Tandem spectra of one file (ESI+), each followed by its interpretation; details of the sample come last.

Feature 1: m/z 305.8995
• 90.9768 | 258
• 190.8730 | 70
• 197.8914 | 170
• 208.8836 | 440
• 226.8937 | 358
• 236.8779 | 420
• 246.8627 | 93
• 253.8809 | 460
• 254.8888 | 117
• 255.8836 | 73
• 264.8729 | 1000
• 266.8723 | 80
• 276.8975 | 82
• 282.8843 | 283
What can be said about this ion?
Likely inorganic or metal-containing ion. RT 9.0 min.

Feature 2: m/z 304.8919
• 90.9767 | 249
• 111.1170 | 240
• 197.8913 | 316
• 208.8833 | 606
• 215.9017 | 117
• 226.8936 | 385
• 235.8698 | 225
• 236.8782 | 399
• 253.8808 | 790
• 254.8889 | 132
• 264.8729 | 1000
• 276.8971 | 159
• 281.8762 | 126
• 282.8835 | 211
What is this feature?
Likely inorganic or metal-containing ion. RT 9.0 min.

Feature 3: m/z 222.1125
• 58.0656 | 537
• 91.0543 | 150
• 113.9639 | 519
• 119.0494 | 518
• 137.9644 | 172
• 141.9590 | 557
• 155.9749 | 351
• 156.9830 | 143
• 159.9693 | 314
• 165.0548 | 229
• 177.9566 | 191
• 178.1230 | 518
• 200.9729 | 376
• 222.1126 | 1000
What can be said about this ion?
The ion is C12H16NO3+. RT 9.0 min.

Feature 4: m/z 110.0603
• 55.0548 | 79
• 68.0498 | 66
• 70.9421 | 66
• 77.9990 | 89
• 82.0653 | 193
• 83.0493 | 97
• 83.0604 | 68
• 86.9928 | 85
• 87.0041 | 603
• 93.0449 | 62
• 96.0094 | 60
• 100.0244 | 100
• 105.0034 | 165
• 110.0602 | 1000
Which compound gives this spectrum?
Tentative composition C6H8NO+. This scan alone may not settle the call. RT 9.0 min.

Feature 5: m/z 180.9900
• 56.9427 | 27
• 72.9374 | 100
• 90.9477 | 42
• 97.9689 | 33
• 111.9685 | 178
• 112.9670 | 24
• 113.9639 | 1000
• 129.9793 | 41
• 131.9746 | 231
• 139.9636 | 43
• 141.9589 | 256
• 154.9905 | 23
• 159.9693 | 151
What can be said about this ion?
Likely inorganic or metal-containing ion. RT 9.0 min.

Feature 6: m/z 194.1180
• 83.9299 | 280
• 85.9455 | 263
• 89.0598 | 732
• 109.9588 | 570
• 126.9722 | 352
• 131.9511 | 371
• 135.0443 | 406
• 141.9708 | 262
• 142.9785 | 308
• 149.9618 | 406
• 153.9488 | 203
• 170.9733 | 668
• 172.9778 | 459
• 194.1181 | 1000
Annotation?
Tentative composition C11H16NO2+. This scan alone may not settle the call. Much of the strong signal is not assigned to this ion. RT 9.0 min.

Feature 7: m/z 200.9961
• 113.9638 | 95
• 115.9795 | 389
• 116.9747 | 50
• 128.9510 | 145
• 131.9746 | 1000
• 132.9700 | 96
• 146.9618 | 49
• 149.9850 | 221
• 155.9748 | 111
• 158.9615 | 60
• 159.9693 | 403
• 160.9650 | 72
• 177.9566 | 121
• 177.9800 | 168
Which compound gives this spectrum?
Likely inorganic or metal-containing ion. RT 9.1 min.

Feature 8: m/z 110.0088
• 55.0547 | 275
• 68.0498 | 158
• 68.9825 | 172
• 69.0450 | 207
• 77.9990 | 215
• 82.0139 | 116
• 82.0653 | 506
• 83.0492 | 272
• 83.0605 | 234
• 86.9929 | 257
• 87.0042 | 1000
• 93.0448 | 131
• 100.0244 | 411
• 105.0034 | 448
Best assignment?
Reads as magnesium adduct ion (MgC3H4NO2+). RT 9.1 min.

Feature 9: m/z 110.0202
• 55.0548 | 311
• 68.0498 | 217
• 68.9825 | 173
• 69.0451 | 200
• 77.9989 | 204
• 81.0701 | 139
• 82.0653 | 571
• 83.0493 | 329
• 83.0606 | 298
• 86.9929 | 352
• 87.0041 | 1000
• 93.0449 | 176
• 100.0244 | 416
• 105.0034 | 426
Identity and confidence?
Reads as magnesium adduct ion (MgC2H4N3O+). RT 9.1 min.

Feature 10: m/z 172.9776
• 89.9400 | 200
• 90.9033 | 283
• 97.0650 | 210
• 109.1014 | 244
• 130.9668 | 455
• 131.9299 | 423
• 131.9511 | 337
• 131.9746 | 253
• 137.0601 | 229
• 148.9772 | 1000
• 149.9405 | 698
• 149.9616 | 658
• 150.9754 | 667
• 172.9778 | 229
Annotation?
Likely inorganic or metal-containing ion. RT 9.1 min.

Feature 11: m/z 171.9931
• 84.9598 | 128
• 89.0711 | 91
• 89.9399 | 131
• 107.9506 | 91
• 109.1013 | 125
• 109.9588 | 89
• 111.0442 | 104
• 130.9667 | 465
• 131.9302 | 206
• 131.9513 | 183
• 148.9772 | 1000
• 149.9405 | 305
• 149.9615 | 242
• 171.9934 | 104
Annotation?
Reads as iron adduct ion (FeC4H8N2O2+). This scan alone may not settle the call. RT 9.1 min.

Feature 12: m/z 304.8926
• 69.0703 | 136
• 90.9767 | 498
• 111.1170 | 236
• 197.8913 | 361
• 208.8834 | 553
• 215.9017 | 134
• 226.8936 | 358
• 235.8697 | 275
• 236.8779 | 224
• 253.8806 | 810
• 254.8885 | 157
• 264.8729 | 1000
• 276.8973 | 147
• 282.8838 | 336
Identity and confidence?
Likely inorganic or metal-containing ion. RT 9.2 min.

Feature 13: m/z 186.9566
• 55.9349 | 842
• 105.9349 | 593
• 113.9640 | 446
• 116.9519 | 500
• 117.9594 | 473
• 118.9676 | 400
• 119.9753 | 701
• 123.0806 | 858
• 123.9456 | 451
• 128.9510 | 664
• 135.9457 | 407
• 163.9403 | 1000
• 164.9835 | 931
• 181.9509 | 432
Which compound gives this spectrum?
Likely inorganic or metal-containing ion. RT 9.2 min.

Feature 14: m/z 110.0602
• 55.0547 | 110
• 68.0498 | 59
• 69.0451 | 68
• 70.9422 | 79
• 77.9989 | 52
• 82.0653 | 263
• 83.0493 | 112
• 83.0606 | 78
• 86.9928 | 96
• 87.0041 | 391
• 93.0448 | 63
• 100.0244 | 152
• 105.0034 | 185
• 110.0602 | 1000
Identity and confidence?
The ion is C6H8NO+. This scan alone may not settle the call. RT 9.2 min.

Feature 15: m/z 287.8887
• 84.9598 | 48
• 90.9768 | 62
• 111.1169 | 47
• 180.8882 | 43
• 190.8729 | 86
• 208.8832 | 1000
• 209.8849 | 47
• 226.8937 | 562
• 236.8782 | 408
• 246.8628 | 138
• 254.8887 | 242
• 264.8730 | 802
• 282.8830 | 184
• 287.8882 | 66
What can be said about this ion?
Likely inorganic or metal-containing ion. RT 9.2 min.

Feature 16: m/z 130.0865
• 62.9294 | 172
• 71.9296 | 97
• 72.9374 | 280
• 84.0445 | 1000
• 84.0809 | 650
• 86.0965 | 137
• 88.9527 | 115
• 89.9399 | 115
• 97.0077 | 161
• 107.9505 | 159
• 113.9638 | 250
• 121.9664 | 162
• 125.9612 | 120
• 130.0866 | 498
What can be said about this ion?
C6H12NO2+; most likely C6H11NO2 as [M+H]+. No structure assigned. RT 9.2 min.
Annotated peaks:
  m/z 84.0445 C4H6NO+ (loss of C2H6O)
  m/z 84.0809 C5H10N+ (loss of CH2O2)
  m/z 86.0965 C5H12N+ (loss of CO2)
  m/z 130.0866 C6H12NO2+ (precursor)

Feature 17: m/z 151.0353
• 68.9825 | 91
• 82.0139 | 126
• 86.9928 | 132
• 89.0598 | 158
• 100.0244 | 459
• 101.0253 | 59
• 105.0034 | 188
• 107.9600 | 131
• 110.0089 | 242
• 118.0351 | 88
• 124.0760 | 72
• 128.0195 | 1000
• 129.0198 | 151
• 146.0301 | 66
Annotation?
Reads as magnesium adduct ion (MgC5H7N2O2+). RT 9.2 min.

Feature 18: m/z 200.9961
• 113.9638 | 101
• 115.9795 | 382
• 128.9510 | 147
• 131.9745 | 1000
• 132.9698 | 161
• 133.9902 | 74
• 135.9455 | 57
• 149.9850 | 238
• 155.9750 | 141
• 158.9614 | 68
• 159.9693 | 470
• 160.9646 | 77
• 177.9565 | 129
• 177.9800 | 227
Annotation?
Likely inorganic or metal-containing ion. RT 9.2 min.

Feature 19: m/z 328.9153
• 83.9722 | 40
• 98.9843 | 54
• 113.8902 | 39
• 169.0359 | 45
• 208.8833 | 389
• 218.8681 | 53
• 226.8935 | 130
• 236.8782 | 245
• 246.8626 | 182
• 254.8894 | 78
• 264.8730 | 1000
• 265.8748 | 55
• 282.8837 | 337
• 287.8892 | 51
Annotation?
Likely inorganic or metal-containing ion. RT 9.2 min.

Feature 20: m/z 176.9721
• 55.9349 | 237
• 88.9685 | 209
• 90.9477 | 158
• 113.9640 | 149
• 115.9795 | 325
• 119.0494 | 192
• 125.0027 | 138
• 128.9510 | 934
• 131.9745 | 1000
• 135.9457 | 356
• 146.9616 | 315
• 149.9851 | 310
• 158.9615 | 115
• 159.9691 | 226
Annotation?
Likely inorganic or metal-containing ion. RT 9.3 min.

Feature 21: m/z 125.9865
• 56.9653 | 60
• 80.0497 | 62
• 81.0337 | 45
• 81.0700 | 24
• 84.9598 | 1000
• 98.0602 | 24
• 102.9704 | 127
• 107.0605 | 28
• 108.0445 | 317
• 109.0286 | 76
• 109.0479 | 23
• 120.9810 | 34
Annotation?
Reads as calcium adduct ion (CaC3H4NO2+). RT 9.3 min.

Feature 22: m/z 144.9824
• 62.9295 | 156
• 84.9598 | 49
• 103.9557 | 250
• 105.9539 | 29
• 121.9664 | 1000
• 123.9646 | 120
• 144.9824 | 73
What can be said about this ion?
Likely inorganic or metal-containing ion. RT 9.3 min.

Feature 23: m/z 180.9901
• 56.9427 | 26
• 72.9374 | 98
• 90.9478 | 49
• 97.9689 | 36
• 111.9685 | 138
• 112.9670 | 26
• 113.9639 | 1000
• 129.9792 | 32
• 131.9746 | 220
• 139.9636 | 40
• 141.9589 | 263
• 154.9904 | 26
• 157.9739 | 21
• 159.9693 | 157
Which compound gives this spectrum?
Likely inorganic or metal-containing ion. RT 9.3 min.

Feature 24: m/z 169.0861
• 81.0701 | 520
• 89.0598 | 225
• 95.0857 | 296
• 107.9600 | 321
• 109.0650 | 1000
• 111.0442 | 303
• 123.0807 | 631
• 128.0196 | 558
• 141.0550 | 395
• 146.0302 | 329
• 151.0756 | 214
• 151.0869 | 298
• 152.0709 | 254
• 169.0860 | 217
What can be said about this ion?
C9H13O3+; most likely C9H12O3 as [M+H]+. No structure assigned. RT 9.3 min.
Annotated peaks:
  m/z 81.0701 C6H9+ (loss of C3H4O3)
  m/z 89.0598 C4H9O2+ (loss of C5H4O)
  m/z 95.0857 C7H11+ (loss of C2H2O3)
  m/z 109.0650 C7H9O+ (loss of C2H4O2)
  m/z 111.0442 C6H7O2+ (loss of C3H6O)
  m/z 123.0807 C8H11O+ (loss of CH2O2)
  m/z 141.0550 C7H9O3+ (loss of C2H4)
  m/z 151.0756 C9H11O2+ (loss of H2O)
  m/z 169.0860 C9H13O3+ (precursor)
Structure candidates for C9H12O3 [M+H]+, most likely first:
  methylhexahydrophthalic anhydride, CC12CCCCC1C(=O)OC2=O (0.19)
  3a-methyl-5,6,7,7a-tetrahydro-3H-1-benzofuran-2,4-dione, CC12CC(=O)OC1CCCC2=O (0.06)
  CC12CCC(=O)C1CC(=O)OC2 (0.05)
  something else (0.70)

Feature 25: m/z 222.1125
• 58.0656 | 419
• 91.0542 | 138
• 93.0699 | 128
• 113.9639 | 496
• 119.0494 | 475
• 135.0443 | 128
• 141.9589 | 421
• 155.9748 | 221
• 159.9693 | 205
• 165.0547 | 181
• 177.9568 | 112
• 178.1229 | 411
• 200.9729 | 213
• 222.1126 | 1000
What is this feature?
The ion is C12H16NO3+. RT 9.4 min.
Annotated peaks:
  m/z 58.0656 C3H8N+
  m/z 91.0542 C7H7+
  m/z 93.0699 C7H9+
  m/z 119.0494 C8H7O+
  m/z 135.0443 C8H7O2+ (loss of C4H9NO)
  m/z 165.0547 C9H9O3+ (loss of C3H7N)
  m/z 178.1229 C11H16NO+ (loss of CO2)
  m/z 222.1126 C12H16NO3+ (precursor)

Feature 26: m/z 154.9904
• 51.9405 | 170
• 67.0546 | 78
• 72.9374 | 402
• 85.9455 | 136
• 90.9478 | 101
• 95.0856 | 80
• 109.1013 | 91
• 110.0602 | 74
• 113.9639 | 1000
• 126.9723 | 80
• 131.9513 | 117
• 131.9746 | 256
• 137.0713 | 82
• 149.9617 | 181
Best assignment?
Likely inorganic or metal-containing ion. RT 9.4 min.

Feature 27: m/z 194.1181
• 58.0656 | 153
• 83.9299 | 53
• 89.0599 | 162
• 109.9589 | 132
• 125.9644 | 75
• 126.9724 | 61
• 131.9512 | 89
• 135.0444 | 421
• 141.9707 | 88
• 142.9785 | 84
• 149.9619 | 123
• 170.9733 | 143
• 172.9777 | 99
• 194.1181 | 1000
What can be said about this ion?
Tentative composition C11H16NO2+. RT 9.4 min.

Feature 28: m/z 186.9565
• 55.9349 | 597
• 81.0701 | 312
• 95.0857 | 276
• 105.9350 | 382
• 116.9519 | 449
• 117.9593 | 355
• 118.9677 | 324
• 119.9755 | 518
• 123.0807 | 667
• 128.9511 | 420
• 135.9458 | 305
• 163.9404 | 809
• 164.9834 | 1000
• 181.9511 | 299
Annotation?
Likely inorganic or metal-containing ion. RT 9.4 min.

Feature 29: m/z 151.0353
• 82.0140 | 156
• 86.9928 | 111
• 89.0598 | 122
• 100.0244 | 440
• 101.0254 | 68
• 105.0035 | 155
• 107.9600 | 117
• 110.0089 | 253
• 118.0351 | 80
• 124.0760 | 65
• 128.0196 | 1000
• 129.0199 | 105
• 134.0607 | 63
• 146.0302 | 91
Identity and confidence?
Reads as magnesium adduct ion (MgC5H7N2O2+). RT 9.4 min.

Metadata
Organism: Homo sapiens
MS platform: Q Exactive
Study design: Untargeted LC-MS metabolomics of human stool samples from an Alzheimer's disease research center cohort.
Material: stool
Project: U19 Stanford ADRC Samples
